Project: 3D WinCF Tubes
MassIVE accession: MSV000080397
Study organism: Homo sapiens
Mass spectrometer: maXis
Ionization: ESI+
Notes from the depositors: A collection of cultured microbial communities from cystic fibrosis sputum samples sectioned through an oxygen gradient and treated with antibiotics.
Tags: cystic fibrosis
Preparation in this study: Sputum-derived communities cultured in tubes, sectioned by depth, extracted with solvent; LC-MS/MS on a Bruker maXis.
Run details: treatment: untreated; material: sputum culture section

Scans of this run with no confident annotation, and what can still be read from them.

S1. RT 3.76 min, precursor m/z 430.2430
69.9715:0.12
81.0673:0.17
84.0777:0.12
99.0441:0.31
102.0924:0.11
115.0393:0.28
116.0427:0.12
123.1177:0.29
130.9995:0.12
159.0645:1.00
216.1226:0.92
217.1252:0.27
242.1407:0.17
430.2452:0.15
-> Ion formula probably C21H36NO8+. (p = 0.80).
Peaks:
- 99.0441 = C5H7O2+
- 115.0393 = C5H7O3+
- 123.1177 = C9H15+
- 159.0645 = C7H11O4+
- 216.1226 = C10H18NO4+
- 430.2452 = C21H36NO8+ (precursor)

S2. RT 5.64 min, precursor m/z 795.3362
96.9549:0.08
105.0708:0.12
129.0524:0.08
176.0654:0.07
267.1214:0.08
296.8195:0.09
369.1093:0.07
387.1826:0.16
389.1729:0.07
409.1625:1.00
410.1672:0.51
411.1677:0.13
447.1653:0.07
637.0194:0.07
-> Ion formula probably C44H52NaO12+. This ion alone may not settle the call. (p = 0.70).
Peaks:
- 105.0708 = C8H9+
- 129.0524 = C4H10NaO3+
- 387.1826 = C15H31O11+
- 447.1653 = C23H27O9+

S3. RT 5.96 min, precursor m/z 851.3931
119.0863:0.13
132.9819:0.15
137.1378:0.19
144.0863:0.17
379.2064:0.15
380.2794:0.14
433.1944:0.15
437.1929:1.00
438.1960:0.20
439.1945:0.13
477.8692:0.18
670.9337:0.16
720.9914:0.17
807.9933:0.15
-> Ion formula probably C48H60NaO12+. A better scan would help confirm this.

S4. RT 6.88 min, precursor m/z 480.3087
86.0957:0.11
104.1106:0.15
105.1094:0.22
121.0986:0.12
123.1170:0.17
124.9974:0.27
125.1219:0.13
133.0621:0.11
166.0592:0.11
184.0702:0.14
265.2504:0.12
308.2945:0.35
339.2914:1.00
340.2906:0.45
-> The ion is C23H47NO7P+.

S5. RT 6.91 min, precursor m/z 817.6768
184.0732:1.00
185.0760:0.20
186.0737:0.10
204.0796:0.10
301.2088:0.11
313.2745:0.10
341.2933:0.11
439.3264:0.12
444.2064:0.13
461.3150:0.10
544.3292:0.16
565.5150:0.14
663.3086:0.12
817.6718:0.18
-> Probably PC O-38:2, C46H90NO7P, as [M+NH4]+. (p = 0.74).
Peaks:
- 204.0796 = C15H10N+
- 439.3264 = C21H48N2O5P+
- 461.3150 = C23H46N2O5P+
- 565.5150 = C36H69O4+
- 817.6718 = C46H94N2O7P+ (precursor)

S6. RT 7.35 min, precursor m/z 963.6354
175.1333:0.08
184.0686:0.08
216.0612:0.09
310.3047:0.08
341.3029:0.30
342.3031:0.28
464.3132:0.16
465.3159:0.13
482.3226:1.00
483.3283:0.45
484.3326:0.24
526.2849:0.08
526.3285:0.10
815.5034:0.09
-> Ion formula probably C46H97N2O14P2+. A better scan would help confirm this. (p = 0.70).
Peaks:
- 175.1333 = C9H19O3+
- 216.0612 = C5H15NO6P+
- 341.3029 = C21H41O3+

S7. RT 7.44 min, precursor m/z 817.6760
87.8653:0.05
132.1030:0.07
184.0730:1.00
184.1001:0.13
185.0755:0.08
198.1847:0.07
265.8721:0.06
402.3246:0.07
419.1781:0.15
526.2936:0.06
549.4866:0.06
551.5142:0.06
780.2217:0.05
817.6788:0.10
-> Ion formula probably C46H94N2O7P+. (p = 0.57).
Peaks:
- 198.1847 = C12H24NO+
- 551.5142 = C34H67N2O3+
- 817.6788 = C46H94N2O7P+ (precursor)

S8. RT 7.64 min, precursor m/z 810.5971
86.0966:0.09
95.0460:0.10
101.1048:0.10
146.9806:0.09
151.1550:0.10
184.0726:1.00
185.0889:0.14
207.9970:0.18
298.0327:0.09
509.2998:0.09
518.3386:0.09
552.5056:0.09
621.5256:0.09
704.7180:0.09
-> Probably PC 38:4, C46H84NO8P, as [M+H]+. (p = 0.74).
Peaks:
- 86.0966 = C5H12N+
- 509.2998 = C28H46O6P+

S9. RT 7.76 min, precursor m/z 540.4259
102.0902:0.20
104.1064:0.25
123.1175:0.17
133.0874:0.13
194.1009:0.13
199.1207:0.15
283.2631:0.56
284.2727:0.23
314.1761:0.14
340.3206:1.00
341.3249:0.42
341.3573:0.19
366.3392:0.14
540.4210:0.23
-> Ion formula probably C31H58NO6+. A better scan would help confirm this. (p = 0.82).
Peaks:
- 102.0902 = C5H12NO+
- 104.1064 = C5H14NO+
- 123.1175 = C9H15+
- 194.1009 = C7H16NO5+
- 283.2631 = C18H35O2+
- 340.3206 = C21H42NO2+
- 540.4210 = C31H58NO6+ (precursor)

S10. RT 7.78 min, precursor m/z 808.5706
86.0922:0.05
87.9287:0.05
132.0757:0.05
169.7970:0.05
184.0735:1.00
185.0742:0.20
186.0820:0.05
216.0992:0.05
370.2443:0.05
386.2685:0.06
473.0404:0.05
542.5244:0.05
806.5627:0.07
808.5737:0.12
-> [M+H]+ of C42H82NO11P; a weak lead is CCCCCCCCCCCCCCCC(=O)OCC(COP(=O)([O-])OCC[N+](C)(C)C)OC(=O)CCCCCCCC1OOC(CCCCCCCC)O1 or something close to it. Likely class: Glycerophospholipids. (p = 0.51).
Peaks:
- 216.0992 = C6H19NO5P+
- 370.2443 = C16H36NO8+
- 808.5737 = C42H83NO11P+ (precursor)
Structure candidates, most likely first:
- CCCCCCCCCCCCCCCC(=O)OCC(COP(=O)([O-])OCC[N+](C)(C)C)OC(=O)CCCCCCCC1OOC(CCCCCCCC)O1 as [M+H]+ (0.51)
- CCCCCCCCCCCCCCCC(=O)OCC(COP(=O)(O)OCC[N+](C)(C)C)OC(=O)CCCCCCCC1OOOC1CCCCCCCC as [M]+ (0.07)
- other (0.42)

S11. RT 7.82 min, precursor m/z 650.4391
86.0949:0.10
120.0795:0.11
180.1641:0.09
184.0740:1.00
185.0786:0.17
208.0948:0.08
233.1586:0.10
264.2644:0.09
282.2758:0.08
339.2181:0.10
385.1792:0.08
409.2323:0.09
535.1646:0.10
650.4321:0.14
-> Probably PC 25:1;O, C33H64NO9P, as [M+H]+. (p = 0.74).
Peaks:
- 86.0949 = C5H12N+
- 120.0795 = C8H10N+
- 208.0948 = C11H14NO3+
- 282.2758 = C18H36NO+
- 409.2323 = C19H38O7P+
- 650.4321 = C33H65NO9P+ (precursor)

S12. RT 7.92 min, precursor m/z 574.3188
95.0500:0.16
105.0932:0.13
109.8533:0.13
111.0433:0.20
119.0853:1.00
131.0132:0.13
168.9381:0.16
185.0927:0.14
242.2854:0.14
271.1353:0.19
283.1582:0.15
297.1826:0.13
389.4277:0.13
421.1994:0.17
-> Low-mass fragments fit 119.0853 C9H11+, 95.0500 C6H7O+. Formula: undetermined. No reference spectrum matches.

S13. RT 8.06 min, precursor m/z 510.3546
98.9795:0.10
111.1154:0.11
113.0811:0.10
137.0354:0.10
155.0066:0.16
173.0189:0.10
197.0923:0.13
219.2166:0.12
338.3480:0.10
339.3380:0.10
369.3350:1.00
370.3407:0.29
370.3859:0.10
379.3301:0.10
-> Ion formula probably C25H53NO7P+. Likely class: Glycerophospholipids. (p = 0.82).
Peaks:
- 111.1154 = C8H15+
- 137.0354 = C4H10O3P+
- 173.0189 = C3H10O6P+
- 197.0923 = C7H18O4P+
- 369.3350 = C23H45O3+ (C2H8NO4P lost)
- 379.3301 = C21H48O3P+ (C4H5NO4 lost)

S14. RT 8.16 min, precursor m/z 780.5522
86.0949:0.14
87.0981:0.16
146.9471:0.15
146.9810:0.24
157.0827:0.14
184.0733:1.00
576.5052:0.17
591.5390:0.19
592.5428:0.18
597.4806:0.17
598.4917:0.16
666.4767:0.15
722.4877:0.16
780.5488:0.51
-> Probably PC 36:5, C44H78NO8P, as [M+H]+. (p = 0.74).
Peaks:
- 86.0949 = C5H12N+
- 146.9471 = C3O5P+
- 576.5052 = C33H71NO4P+
- 780.5488 = C44H79NO8P+ (precursor)

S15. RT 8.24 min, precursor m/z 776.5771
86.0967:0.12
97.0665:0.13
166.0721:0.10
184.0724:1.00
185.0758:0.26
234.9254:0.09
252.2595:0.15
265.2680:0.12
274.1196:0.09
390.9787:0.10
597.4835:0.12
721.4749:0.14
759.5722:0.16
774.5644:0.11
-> Ion formula probably C42H83NO9P+. Likely class: Glycerophospholipids. (p = 0.68).
Peaks:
- 86.0967 = C5H12N+

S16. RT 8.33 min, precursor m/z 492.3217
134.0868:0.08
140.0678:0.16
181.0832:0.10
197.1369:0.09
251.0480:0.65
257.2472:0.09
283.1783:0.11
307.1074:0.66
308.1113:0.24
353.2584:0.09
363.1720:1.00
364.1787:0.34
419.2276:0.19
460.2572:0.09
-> Ion formula probably C30H42N3O3+. (p = 0.54).
Peaks:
- 257.2472 = C16H33O2+
- 283.1783 = C18H23N2O+
- 307.1074 = C18H15N2O3+ (C12H27N lost)
- 353.2584 = C23H33N2O+ (C7H9NO2 lost)
- 363.1720 = C22H23N2O3+ (C8H19N lost)

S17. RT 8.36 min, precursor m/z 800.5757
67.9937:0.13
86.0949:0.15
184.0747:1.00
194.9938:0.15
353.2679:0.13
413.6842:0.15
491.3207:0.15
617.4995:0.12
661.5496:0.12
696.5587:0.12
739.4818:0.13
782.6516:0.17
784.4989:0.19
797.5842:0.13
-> Ion formula probably C44H83NO9P+. A better scan would help confirm this.

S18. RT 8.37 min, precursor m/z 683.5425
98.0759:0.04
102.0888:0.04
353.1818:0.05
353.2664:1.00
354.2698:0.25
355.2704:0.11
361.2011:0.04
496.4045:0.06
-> The ion is C38H76NaO8+. A better scan would help confirm this. (p = 0.91)

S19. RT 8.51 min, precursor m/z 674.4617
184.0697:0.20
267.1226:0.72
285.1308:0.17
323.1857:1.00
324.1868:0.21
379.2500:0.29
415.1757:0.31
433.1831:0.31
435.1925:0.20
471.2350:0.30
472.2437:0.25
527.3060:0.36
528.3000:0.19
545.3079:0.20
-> Ion formula probably C39H64NO8+. (p = 0.78).
Peaks:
- 267.1226 = C14H19O5+
- 285.1308 = C14H21O6+
- 323.1857 = C18H27O5+
- 433.1831 = C23H29O8+
- 545.3079 = C31H45O8+ (C8H19N lost)

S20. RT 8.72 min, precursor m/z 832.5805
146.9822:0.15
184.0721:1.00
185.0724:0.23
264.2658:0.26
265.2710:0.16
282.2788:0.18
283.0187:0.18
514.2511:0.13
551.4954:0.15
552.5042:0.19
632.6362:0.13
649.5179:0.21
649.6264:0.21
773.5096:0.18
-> Ion formula probably C46H84NNaO8P+. Likely class: Glycerophospholipids. This ion alone may not settle the call. (p = 0.88).
Peaks:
- 146.9822 = C2H5NaO4P+
- 282.2788 = C18H36NO+
- 632.6362 = C42H82NO2+ (C4H2NaO6P lost)
- 649.6264 = C44H82NaO+ (C2H2NO7P lost)
- 773.5096 = C43H75NaO8P+ (C3H9N lost)

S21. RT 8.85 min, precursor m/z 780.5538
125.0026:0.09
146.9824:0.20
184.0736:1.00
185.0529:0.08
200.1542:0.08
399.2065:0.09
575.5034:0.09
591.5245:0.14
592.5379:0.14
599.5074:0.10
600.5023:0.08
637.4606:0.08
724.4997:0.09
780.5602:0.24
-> Ion C44H79NO8P+, likely [M+H]+ of C44H78NO8P; structure open. Likely class: Glycerophospholipids. (p = 0.93).
Peaks:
- 146.9824 = C4H4O4P+
- 575.5034 = C37H67O4+
- 780.5602 = C44H79NO8P+ (precursor)

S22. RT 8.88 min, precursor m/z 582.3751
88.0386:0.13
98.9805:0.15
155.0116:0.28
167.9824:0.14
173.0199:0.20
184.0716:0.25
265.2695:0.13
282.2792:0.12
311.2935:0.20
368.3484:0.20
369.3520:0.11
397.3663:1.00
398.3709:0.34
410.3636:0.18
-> Probably LPS 22:0, C28H56NO9P, as [M+H]+. (p = 0.80).
Peaks:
- 88.0386 = C3H6NO2+
- 173.0199 = C3H10O6P+
- 282.2792 = C18H36NO+
- 311.2935 = C20H39O2+
- 368.3484 = C23H46NO2+
- 369.3520 = C27H45+
- 397.3663 = C25H49O3+ (C3H8NO6P lost)
- 410.3636 = C25H48NO3+ (C3H9O6P lost)

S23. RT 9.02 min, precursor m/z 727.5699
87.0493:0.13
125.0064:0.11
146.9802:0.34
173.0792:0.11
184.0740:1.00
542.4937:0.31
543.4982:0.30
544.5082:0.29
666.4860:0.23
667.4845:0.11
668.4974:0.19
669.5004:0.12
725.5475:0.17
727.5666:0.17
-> Ion formula probably C41H80N2O6P+. A better scan would help confirm this. (p = 0.71).
Peaks:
- 542.4937 = C36H64NO2+ (C5H16NO4P lost)
- 544.5082 = C36H66NO2+ (C5H14NO4P lost)
- 668.4974 = C38H71NO6P+ (C3H9N lost)
- 727.5666 = C41H80N2O6P+ (precursor)

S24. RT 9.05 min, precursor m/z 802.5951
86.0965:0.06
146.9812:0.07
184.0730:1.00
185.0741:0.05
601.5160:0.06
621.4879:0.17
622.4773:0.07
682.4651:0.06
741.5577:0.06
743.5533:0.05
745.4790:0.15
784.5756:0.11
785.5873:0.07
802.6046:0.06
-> A weak lead: PC 36:2;O, C44H84NO9P, [M+H]+. (p = 0.68).
Peaks:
- 86.0965 = C5H12N+
- 601.5160 = C39H69O4+
- 622.4773 = C33H69NO7P+ (C11H16O2 lost)
- 743.5533 = C42H80O8P+ (C2H5NO lost)
- 784.5756 = C44H83NO8P+ (H2O lost)

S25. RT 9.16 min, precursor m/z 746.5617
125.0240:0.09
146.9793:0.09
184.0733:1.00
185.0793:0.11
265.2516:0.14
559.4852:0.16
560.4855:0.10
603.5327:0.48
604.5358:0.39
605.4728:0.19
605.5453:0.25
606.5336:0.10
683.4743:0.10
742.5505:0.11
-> Ion formula probably C41H81NO8P+. Likely class: Glycerophospholipids. A better scan would help confirm this. (p = 0.85).
Peaks:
- 125.0240 = C6H5O3+
- 265.2516 = C18H33O+
- 559.4852 = C33H68O4P+ (C8H13NO4 lost)
- 603.5327 = C39H71O4+ (C2H10NO4P lost)
- 604.5358 = C35H75NO4P+ (C6H6O4 lost)
- 605.5453 = C39H73O4+ (C2H8NO4P lost)

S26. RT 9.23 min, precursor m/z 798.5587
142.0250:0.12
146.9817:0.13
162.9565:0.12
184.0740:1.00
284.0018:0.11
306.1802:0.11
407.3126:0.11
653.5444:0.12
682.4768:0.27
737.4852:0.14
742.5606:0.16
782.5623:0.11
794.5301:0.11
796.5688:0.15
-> Ion formula probably C44H81NO9P+. A better scan would help confirm this. (p = 0.62).
Peaks:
- 142.0250 = C2H9NO4P+
- 306.1802 = C14H29NO4P+
- 407.3126 = C25H43O4+
- 682.4768 = C38H69NO7P+ (C6H12O2 lost)

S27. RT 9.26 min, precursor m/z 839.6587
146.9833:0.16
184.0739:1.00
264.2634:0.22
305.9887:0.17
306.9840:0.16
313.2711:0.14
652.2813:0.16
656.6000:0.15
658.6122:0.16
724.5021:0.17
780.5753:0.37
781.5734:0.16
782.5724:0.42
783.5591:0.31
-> Ion formula probably C48H92N2O7P+. A better scan would help confirm this.

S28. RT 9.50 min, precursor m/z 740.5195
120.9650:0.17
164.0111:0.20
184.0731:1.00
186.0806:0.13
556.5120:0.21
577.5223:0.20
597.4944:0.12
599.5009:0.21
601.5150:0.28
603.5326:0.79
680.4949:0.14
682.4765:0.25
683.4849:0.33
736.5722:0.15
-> Ion formula probably C41H75NO8P+. Likely class: Glycerophospholipids. (p = 0.57).
Peaks:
- 599.5009 = C39H67O4+ (C2H8NO4P lost)
- 601.5150 = C39H69O4+ (C2H6NO4P lost)
- 603.5326 = C39H71O4+ (C2H4NO4P lost)
- 680.4949 = C39H71NO6P+ (C2H4O2 lost)
- 682.4765 = C38H69NO7P+ (C3H6O lost)

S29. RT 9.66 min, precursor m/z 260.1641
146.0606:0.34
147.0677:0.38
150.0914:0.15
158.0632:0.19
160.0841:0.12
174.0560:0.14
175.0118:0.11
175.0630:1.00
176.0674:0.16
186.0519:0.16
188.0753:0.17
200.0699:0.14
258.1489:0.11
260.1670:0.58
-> Ranked ion formulas (unconfirmed): C16H22NO2+ (score 0.88, explains 44%). The first would be C16H21NO2 as [M+H]+. Under C16H22NO2+: main product ions: 150.0914 C9H12NO+, 146.0606 C9H8NO+. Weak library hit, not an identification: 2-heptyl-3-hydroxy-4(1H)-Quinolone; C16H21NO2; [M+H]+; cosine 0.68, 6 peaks.
